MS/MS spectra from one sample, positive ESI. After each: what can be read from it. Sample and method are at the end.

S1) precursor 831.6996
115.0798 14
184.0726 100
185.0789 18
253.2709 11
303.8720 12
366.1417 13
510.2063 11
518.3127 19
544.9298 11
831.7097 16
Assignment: Best ion formula, uncertain: C47H96N2O7P+. This scan alone may not settle the call. Retention 6.6 min.

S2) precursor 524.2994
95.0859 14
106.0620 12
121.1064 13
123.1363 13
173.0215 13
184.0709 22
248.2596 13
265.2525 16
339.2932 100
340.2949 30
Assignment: Best ion formula, uncertain: C24H47NO9P+. Retention 6.6 min.

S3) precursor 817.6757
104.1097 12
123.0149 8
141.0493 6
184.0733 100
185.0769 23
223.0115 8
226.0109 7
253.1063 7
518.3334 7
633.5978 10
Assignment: Likely the lipid PC O-38:2 (C46H90NO7P, [M+NH4]+). (p = 0.75). Retention 6.8 min.

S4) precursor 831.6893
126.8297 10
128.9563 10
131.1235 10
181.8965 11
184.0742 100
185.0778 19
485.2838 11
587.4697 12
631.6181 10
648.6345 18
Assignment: Best ion formula, uncertain: C47H96N2O7P+. This scan alone may not settle the call. (p = 0.74). Retention 6.9 min.

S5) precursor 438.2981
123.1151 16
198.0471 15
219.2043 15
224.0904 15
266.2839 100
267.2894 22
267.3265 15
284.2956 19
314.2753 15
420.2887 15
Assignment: Best ion formula, uncertain: C21H45NO6P+. Retention 6.9 min.

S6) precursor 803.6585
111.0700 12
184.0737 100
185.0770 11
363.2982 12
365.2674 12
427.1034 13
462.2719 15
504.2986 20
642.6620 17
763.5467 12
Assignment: Best ion formula, uncertain: C45H92N2O7P+. Retention 7.2 min.

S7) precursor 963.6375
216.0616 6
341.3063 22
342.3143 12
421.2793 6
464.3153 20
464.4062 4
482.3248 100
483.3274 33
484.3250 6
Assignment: Best ion formula, uncertain: C46H97N2O14P2+. Likely class: Glycerophospholipids. (p = 0.80). Retention 7.3 min.
Peaks: 464.4062 C29H54NO3+; 342.3143 C24H40N+; 216.0616 C5H15NO6P+

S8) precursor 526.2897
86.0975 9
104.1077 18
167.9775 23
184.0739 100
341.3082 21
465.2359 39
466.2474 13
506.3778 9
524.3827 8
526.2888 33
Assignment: Small ions: 104.1077 C5H14NO+, 86.0975 C5H12N+. Commonly read as 104.1077 (choline), though other structures fit. Retention 7.4 min.

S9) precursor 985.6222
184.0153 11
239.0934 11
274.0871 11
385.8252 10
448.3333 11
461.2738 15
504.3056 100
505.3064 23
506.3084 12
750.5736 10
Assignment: Best ion formula, uncertain: C46H96N2NaO14P2+. This scan alone may not settle the call. (p = 0.69). Retention 7.4 min.

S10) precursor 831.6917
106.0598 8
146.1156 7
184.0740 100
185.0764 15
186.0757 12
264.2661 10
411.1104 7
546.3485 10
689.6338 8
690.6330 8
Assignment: Best ion formula, uncertain: C47H96N2O7P+. (p = 0.74). Retention 7.4 min.
Peaks: 264.2661 C18H34N+; 146.1156 C7H16NO2+

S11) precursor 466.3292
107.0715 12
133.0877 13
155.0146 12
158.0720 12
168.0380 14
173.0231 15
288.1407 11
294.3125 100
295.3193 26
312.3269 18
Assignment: A weak lead: LPE O-18:1, C23H48NO6P, [M+H]+. (p = 0.54). Retention 7.6 min.
Peaks: 312.3269 C20H42NO+ (loss of C3H7O5P); 294.3125 C20H40N+ (loss of C3H9O6P)

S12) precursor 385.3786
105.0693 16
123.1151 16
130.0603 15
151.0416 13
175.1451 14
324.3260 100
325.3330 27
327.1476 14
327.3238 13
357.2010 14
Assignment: Best ion formula, uncertain: C23H49N2O2+. Retention 7.7 min.

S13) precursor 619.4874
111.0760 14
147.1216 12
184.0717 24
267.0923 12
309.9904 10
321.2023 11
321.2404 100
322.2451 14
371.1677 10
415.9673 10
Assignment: Best ion formula, uncertain: C36H68NaO6+. This scan alone may not settle the call. (p = 0.76). Retention 7.8 min.

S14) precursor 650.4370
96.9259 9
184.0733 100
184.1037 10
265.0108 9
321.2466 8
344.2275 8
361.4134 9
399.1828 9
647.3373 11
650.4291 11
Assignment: Likely the lipid PC 25:1;O (C33H64NO9P, [M+H]+). (p = 0.75). Retention 7.8 min.

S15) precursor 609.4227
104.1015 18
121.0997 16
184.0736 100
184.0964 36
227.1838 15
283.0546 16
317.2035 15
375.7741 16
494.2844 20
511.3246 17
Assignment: A weak lead: PC 22:1, C30H58NO8P, [M+NH4]+. (p = 0.58). Retention 8.1 min.
Peaks: 494.2844 C23H45NO8P+ (loss of C7H17N); 184.0964 C9H14NO3+; 121.0997 C9H13+

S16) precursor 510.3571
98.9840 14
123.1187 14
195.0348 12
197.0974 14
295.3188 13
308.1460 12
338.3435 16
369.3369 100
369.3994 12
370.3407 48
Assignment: Ion formula C25H53NO7P+; adduct and structure open. This scan alone may not settle the call. (p = 0.93). Retention 8.1 min.
Peaks: 369.3369 C23H45O3+ (loss of C2H8NO4P); 338.3435 C22H44NO+ (loss of C3H9O6P); 98.9840 H4O4P+

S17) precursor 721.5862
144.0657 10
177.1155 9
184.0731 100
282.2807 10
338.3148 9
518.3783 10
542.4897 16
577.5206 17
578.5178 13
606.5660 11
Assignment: Best ion formula, uncertain: C39H82N2O7P+. (p = 0.65). Retention 8.2 min.
Peaks: 542.4897 C36H64NO2+ (loss of C3H18NO5P); 282.2807 C18H36NO+; 144.0657 C6H10NO3+

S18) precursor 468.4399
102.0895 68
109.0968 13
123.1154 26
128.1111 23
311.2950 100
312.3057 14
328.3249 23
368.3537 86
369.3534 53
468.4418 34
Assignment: Best ion formula, uncertain: C29H58NO3+. (p = 0.83). Retention 8.3 min.
Peaks: 468.4418 precursor; 369.3534 C27H45+ (loss of C2H13NO3); 368.3537 C23H46NO2+ (loss of C6H12O); 311.2950 C20H39O2+ (loss of C9H19NO); 123.1154 C9H15+

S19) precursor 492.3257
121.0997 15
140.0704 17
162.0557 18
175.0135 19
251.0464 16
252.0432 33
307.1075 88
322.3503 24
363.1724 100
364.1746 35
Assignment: Best ion formula, uncertain: C28H47NO4P+. Another ion of the same compound would help confirm this. Retention 8.3 min.

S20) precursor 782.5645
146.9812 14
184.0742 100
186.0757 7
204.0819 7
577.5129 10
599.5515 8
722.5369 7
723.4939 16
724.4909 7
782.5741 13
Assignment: Best ion formula, uncertain: C42H82NNaO8P+. (p = 0.73). Retention 8.3 min.
Peaks: 724.4909 C38H72NNaO8P+ (loss of C4H10); 723.4939 C39H73NaO8P+ (loss of C3H9N); 599.5515 C37H76O3P+ (loss of C5H6NNaO5); 204.0819 C6H15NNaO5+; 146.9812 C2H5NaO4P+

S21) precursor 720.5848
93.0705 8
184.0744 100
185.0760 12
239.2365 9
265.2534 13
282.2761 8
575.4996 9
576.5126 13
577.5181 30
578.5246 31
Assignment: Likely the lipid PC O-32:0 (C40H82NO7P, [M+H]+). (p = 0.75). Retention 8.6 min.
Peaks: 578.5246 C33H73NO4P+ (loss of C7H10O3); 577.5181 C37H69O4+ (loss of C3H14NO3P); 576.5126 C33H71NO4P+ (loss of C7H12O3); 575.4996 C37H67O4+ (loss of C3H16NO3P); 282.2761 C18H36NO+; 265.2534 C18H33O+; 239.2365 C16H31O+; 93.0705 C7H9+

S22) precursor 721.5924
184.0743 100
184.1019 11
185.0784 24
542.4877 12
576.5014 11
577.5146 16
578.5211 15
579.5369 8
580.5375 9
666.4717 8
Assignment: Best ion formula, uncertain: C40H83NO7P+. What was isolated is the M+1 isotope of that ion. (p = 0.62). Retention 8.7 min.

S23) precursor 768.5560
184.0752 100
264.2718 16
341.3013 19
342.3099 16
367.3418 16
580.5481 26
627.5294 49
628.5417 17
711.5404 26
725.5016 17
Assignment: Best ion formula, uncertain: C43H79NO8P+. (p = 0.75). Retention 8.8 min.
Peaks: 628.5417 C37H75NO4P+ (loss of C6H4O4); 627.5294 C41H71O4+ (loss of C2H8NO4P); 580.5481 C40H70NO+ (loss of C3H9O7P); 341.3013 C21H41O3+

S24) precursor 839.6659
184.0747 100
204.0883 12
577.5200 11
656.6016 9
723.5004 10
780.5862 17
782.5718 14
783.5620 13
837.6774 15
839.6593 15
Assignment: Best ion formula, uncertain: C48H92N2O7P+. (p = 0.58). Retention 8.8 min.
Peaks: 839.6593 precursor; 780.5862 C45H83NO7P+ (loss of C3H9N)

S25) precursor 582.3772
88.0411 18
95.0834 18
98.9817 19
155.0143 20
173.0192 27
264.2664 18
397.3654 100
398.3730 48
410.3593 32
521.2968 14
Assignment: A weak lead: LPS 22:0, C28H56NO9P, [M+H]+. (p = 0.52). Retention 8.8 min.
Peaks: 410.3593 C25H48NO3+ (loss of C3H9O6P); 397.3654 C25H49O3+ (loss of C3H8NO6P); 264.2664 C18H34N+; 173.0192 C3H10O6P+

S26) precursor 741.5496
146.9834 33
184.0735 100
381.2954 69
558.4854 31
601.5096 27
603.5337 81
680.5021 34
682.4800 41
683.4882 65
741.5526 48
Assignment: Best ion formula, uncertain: C39H79N2NaO7P+. This scan alone may not settle the call. (p = 0.70). Retention 9.0 min.
Peaks: 741.5526 precursor; 682.4800 C36H70NNaO7P+ (loss of C3H9N); 680.5021 C37H72NNaO6P+ (loss of C2H7NO); 146.9834 C4H4O4P+

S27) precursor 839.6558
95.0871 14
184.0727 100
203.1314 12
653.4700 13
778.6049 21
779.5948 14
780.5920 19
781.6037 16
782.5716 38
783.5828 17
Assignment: Best ion formula, uncertain: C48H92N2O7P+. This scan alone may not settle the call. (p = 0.79). Retention 9.3 min.
Peaks: 781.6037 C46H86O7P+ (loss of C2H6N2); 780.5920 C45H83NO7P+ (loss of C3H9N); 779.5948 C46H84O7P+ (loss of C2H8N2); 778.6049 C46H85NO6P+ (loss of C2H7NO)

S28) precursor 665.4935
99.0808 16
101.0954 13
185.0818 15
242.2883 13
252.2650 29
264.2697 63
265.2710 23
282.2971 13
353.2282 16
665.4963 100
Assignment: A weak lead: PE 30:0, C35H70NO8P, [M+H]+. What was isolated is the M+1 isotope of that ion. (p = 0.63). Retention 9.4 min.

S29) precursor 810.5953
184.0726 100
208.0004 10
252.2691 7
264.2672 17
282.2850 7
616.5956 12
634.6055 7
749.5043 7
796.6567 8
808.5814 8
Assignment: Likely formula C46H84NO8P ([M+H]+, ion C46H85NO8P+). Likely class: Glycerophospholipids. (p = 0.75). Retention 10.0 min.
Peaks: 264.2672 C18H34N+; 252.2691 C17H34N+

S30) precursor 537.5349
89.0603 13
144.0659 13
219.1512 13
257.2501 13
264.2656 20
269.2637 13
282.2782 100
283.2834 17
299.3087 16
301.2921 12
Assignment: Likely formula C34H68N2O2 ([M+H]+, ion C34H69N2O2+). Retention 10.1 min.

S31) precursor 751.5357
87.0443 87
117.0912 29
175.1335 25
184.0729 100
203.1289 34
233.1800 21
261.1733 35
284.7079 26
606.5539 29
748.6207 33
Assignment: A weak lead: SM 37:6;O3, C42H75N2O7P, [M+H]+. This scan alone may not settle the call. (p = 0.64). Retention 10.1 min.
Peaks: 175.1335 C9H19O3+; 117.0912 C6H13O2+; 87.0443 C4H7O2+

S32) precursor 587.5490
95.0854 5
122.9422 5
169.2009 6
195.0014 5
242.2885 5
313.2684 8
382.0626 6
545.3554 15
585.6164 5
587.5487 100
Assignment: Ion formula C36H72N2NaO2+; adduct and structure open. Another ion of the same compound would help confirm this. Retention 10.2 min.

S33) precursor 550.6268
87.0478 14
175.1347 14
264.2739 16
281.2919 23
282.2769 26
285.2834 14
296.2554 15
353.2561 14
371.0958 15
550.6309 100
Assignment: Best ion formula, uncertain: C38H80N+. This scan alone may not settle the call. Much of the strong signal is not assigned to this ion. Retention 10.2 min.

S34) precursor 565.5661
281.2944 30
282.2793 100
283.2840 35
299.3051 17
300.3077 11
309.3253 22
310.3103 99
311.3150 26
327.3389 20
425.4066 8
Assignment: Likely N-[2-(hexadecanoylamino)ethyl]octadecanamide, CCCCCCCCCCCCCCCCCC(=O)NCCNC(=O)CCCCCCCCCCCCCCC or a close isomer (C36H72N2O2, [M+H]+). (p = 0.71). Retention 10.3 min.
Structure candidates for C36H72N2O2 [M+H]+, most likely first: N-[2-(hexadecanoylamino)ethyl]octadecanamide, CCCCCCCCCCCCCCCCCC(=O)NCCNC(=O)CCCCCCCCCCCCCCC (71%); other (29%)
Peaks: 425.4066 C26H53N2O2+ (loss of C10H20); 310.3103 C20H40NO+; 309.3253 C20H41N2+; 299.3051 C18H39N2O+; 282.2793 C18H36NO+; 281.2944 C18H37N2+

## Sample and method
Species named by the depositors: Homo sapiens
MS platform: maXis
Preparation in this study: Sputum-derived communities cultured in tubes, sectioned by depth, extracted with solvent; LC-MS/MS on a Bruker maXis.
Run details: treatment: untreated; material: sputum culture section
Project: 3D WinCF Tubes
